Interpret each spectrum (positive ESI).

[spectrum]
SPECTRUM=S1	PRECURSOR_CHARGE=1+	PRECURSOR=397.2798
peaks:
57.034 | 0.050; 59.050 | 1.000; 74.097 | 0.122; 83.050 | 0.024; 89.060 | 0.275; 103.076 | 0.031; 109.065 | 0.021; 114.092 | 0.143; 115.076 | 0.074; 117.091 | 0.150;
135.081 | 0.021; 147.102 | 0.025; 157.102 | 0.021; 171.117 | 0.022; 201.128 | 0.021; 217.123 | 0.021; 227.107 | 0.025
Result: Ion C19H41O8+, likely [M+H]+ of C19H40O8; structure open. (p = 0.81). tR 303 s.
Peak assignments: 57.034 C3H5O+ | 59.050 C3H7O+ | 89.060 C4H9O2+ | 115.076 C6H11O2+ | 117.091 C6H13O2+

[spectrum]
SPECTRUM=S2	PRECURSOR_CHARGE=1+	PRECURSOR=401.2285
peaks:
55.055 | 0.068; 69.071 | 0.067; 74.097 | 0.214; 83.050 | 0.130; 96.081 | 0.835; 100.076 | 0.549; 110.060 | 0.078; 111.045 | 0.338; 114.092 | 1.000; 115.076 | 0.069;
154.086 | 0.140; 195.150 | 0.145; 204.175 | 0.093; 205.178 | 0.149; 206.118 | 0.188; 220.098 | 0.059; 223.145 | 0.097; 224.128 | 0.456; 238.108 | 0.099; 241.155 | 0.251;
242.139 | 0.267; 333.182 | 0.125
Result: Best ion formula, uncertain: C19H33N2O7+. (p = 0.54). tR 306 s.
Peak assignments: 55.055 C4H7+ | 69.071 C5H9+ | 74.097 C4H12N+ | 83.050 C5H7O+ | 96.081 C6H10N+ | 100.076 C5H10NO+ | 110.060 C6H8NO+ | 111.045 C6H7O2+ | 114.092 C6H12NO+ | 115.076 C6H11O2+ | 154.086 C8H12NO2+ | 195.150 C11H19N2O+ | 204.175 C14H22N+ | 206.118 C12H16NO2+ | 220.098 C12H14NO3+ | 223.145 C12H19N2O2+ | 224.128 C12H18NO3+ | 238.108 C12H16NO4+ | 241.155 C12H21N2O3+ | 242.139 C12H20NO4+ | 333.182 C18H25N2O4+ (CH8O3 lost)

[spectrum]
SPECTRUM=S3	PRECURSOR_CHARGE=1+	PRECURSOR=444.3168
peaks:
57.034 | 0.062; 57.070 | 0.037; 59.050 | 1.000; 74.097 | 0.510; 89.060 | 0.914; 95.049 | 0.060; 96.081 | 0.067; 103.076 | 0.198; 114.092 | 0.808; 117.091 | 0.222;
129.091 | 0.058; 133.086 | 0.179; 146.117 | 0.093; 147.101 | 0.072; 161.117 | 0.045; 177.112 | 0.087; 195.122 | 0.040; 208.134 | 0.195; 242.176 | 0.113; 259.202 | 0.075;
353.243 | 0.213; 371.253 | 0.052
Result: Best ion formula, uncertain: C20H46NO9+. (p = 0.52). tR 284 s.
Peak assignments: 57.034 C3H5O+ | 59.050 C3H7O+ | 89.060 C4H9O2+ | 95.049 C6H7O+ | 103.076 C5H11O2+ | 117.091 C6H13O2+ | 129.091 C7H13O2+ | 133.086 C6H13O3+ | 147.101 C7H15O3+ | 161.117 C8H17O3+ | 177.112 C8H17O4+ | 208.134 C12H18NO2+ | 242.176 C13H24NO3+

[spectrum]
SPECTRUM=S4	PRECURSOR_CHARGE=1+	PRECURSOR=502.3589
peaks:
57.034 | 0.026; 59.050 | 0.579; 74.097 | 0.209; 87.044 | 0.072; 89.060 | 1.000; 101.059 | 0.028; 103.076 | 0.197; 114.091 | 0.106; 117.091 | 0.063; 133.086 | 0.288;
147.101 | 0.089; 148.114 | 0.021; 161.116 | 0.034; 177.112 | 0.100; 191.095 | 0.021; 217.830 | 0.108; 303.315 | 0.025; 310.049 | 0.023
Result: Best ion formula, uncertain: C23H52NO10+. (p = 0.68). tR 326 s.
Peak assignments: 59.050 C3H7O+ | 87.044 C4H7O2+ | 89.060 C4H9O2+ | 103.076 C5H11O2+ | 117.091 C6H13O2+ | 133.086 C6H13O3+ | 147.101 C7H15O3+ | 177.112 C8H17O4+

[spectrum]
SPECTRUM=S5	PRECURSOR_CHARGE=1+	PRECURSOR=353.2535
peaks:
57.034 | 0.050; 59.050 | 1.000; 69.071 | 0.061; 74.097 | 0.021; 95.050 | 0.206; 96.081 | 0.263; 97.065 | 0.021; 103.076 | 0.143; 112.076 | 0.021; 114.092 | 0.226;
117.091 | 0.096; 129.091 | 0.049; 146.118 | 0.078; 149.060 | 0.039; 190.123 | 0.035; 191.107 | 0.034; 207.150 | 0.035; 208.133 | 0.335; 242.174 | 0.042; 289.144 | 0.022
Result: Ion C17H37O7+, likely [M+H]+ of C17H36O7; structure open. (p = 0.86). tR 293 s.
Peak assignments: 57.034 C3H5O+ | 59.050 C3H7O+ | 69.071 C5H9+ | 95.050 C6H7O+ | 103.076 C5H11O2+ | 117.091 C6H13O2+ | 129.091 C7H13O2+

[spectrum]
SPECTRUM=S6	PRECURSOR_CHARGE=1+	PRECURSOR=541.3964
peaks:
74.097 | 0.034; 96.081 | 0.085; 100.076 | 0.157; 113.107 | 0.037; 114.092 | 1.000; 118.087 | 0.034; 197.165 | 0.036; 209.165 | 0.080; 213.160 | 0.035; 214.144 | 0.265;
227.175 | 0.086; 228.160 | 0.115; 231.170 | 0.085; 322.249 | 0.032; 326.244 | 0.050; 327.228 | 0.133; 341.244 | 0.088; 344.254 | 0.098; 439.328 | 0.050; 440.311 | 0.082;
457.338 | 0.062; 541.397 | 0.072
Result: Ion C28H53N4O6+, likely [M+H]+ of C28H52N4O6; structure open. (p = 0.71). tR 315 s.
Peak assignments: 96.081 C6H10N+ | 100.076 C5H10NO+ | 114.092 C6H12NO+ | 209.165 C12H21N2O+ | 214.144 C11H20NO3+ | 227.175 C12H23N2O2+ | 228.160 C12H22NO3+ | 341.244 C18H33N2O4+ | 439.328 C23H43N4O4+ | 541.397 C28H53N4O6+ (precursor)

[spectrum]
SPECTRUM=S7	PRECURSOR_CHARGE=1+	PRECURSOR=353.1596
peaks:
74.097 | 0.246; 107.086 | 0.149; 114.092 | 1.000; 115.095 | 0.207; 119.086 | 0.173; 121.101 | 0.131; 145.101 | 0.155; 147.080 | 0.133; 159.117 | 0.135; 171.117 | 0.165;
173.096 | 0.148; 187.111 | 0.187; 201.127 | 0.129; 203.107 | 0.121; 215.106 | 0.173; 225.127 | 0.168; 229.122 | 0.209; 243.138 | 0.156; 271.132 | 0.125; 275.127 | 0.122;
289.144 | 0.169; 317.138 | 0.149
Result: Best ion formula, uncertain: C18H25O7+. (p = 0.81). tR 323 s.
Peak assignments: 107.086 C8H11+ | 119.086 C9H11+ | 121.101 C9H13+ | 145.101 C11H13+ | 147.080 C10H11O+ | 159.117 C12H15+ | 171.117 C13H15+ | 173.096 C12H13O+ | 187.111 C13H15O+ | 201.127 C14H17O+ | 203.107 C13H15O2+ | 225.127 C16H17O+ | 229.122 C15H17O2+ | 243.138 C16H19O2+ | 289.144 C17H21O4+ (CH2O2 + H2O lost)

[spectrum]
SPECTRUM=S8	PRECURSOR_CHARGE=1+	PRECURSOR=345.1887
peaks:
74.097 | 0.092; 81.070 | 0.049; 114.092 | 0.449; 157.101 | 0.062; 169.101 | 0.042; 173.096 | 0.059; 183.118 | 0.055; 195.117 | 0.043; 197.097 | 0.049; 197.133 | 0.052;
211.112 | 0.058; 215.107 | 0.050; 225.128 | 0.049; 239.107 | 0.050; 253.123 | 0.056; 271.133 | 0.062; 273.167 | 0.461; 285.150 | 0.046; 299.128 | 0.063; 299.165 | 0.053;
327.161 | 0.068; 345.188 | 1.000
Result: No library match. No confident formula. By mass alone: 169.101 C13H13+, 157.101 C12H13+, 114.092 C6H12NO+, 81.070 C6H9+, 74.097 C4H12N+. tR 290 s.

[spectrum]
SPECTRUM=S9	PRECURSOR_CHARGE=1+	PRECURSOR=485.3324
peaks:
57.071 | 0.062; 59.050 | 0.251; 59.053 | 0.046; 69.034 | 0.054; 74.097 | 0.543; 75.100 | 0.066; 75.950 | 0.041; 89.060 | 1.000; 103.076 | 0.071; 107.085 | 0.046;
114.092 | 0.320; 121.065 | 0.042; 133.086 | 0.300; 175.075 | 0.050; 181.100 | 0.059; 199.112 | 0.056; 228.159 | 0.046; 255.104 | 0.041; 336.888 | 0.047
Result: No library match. No confident formula. By mass alone: 133.086 C6H13O3+, 114.092 C6H12NO+, 103.076 C5H11O2+, 89.060 C4H9O2+, 74.097 C4H12N+, 69.034 C4H5O+. tR 328 s.

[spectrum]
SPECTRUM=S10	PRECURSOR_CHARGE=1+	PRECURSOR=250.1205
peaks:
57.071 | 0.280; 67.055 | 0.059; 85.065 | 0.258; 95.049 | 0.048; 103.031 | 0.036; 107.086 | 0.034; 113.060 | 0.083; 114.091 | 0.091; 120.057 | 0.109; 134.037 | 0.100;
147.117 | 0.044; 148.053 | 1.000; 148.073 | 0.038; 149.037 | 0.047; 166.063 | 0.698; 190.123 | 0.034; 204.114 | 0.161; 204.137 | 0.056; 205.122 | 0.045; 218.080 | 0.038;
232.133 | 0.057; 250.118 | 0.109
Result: Best ion formula, uncertain: C11H21ClNO3+. (p = 0.65). tR 319 s.
Peak assignments: 57.071 C4H9+ | 67.055 C5H7+ | 85.065 C5H9O+ | 95.049 C6H7O+ | 113.060 C6H9O2+ | 114.091 C6H12NO+ | 120.057 C5H11ClN+ | 134.037 C5H9ClNO+ | 147.117 C11H15+ | 148.053 C6H11ClNO+ | 149.037 C6H10ClO2+ | 166.063 C6H13ClNO2+ (C5H8O lost)

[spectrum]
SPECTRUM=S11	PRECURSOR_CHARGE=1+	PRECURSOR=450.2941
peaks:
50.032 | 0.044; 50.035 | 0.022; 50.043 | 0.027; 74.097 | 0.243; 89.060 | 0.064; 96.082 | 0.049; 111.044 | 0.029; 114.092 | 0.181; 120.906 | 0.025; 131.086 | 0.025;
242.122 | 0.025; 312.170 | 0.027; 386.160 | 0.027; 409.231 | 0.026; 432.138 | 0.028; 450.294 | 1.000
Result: Ion C22H41N3NaO5+, likely [M+Na]+ of C22H41N3O5; structure open. Likely class: Fatty Acyls. Another ion of the same compound would help confirm this. (p = 0.87). tR 296 s.
Peak assignments: 74.097 C4H12N+ | 96.082 C6H10N+ | 111.044 C6H7O2+ | 114.092 C6H12NO+ | 131.086 C10H11+ | 312.170 C15H24N2O5+• | 450.294 C22H41N3NaO5+ (precursor)

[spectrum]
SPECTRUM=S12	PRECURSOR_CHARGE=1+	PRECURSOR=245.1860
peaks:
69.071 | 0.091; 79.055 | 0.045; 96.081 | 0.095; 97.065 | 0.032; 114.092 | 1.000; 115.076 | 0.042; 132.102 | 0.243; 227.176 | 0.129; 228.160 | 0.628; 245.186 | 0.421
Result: [M+H]+ of C12H24N2O3, probably N-(6-aminohexanoyl)-6-aminohexanoic acid, NCCCCCC(=O)NCCCCCC(=O)O. Likely class: Fatty Acyls. (p = 0.74). tR 298 s.
Ranked candidates for C12H24N2O3 [M+H]+: N-(6-aminohexanoyl)-6-aminohexanoic acid, NCCCCCC(=O)NCCCCCC(=O)O: 0.74 | something else: 0.26
Peak assignments: 69.071 C5H9+ | 79.055 C6H7+ | 96.081 C6H10N+ | 114.092 C6H12NO+ | 115.076 C6H11O2+ | 132.102 C6H14NO2+ | 227.176 C12H23N2O2+ (H2O lost) | 228.160 C12H22NO3+ (NH3 lost) | 245.186 C12H25N2O3+ (precursor)

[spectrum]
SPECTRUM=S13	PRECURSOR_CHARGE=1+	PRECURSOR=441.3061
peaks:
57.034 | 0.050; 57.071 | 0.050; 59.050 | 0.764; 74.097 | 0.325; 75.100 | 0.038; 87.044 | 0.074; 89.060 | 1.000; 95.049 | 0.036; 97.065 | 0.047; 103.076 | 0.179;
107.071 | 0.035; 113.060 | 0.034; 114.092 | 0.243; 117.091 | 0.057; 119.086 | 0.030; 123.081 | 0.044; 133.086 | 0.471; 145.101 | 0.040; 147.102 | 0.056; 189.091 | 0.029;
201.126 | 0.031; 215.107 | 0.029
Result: Ion C21H45O9+, likely [M+H]+ of C21H44O9; structure open. (p = 0.78). tR 317 s.
Peak assignments: 57.034 C3H5O+ | 57.071 C4H9+ | 59.050 C3H7O+ | 87.044 C4H7O2+ | 89.060 C4H9O2+ | 97.065 C6H9O+ | 103.076 C5H11O2+ | 117.091 C6H13O2+ | 123.081 C8H11O+ | 133.086 C6H13O3+ | 145.101 C11H13+ | 147.102 C7H15O3+

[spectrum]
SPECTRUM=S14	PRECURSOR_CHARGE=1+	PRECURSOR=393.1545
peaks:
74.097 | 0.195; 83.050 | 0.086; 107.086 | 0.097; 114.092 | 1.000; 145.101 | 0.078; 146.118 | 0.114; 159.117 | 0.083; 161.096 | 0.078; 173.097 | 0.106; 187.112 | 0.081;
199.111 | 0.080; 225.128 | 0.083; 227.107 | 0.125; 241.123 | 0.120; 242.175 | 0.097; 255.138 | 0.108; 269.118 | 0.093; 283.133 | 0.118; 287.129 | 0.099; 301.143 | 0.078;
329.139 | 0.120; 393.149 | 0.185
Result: Best ion formula, uncertain: C20H25O8+. Some main peaks are unassigned, so the spectrum may be mixed. tR 317 s.

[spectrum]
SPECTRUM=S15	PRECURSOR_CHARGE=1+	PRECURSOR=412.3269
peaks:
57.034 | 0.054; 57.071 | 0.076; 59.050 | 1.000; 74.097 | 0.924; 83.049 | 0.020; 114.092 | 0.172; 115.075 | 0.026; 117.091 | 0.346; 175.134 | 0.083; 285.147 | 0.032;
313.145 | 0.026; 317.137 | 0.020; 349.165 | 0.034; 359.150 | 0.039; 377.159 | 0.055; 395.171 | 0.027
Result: Best ion formula, uncertain: C20H46NO7+. This spectrum alone may not be enough to confirm it. (p = 0.67). tR 329 s.
Peak assignments: 57.034 C3H5O+ | 57.071 C4H9+ | 59.050 C3H7O+ | 117.091 C6H13O2+ | 175.134 C9H19O3+

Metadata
Source given for the study: environmental samples
Instrument: Q Exactive HF
Study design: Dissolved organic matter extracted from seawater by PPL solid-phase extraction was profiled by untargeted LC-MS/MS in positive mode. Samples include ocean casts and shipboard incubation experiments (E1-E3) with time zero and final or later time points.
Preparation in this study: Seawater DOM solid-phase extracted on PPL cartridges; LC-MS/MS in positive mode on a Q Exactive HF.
Setting: ocean cast 12
Material: seawater dissolved organic matter
Extract: PPL solid-phase extraction
Method: LC-MS/MS positive mode, Q Exactive HF
Study: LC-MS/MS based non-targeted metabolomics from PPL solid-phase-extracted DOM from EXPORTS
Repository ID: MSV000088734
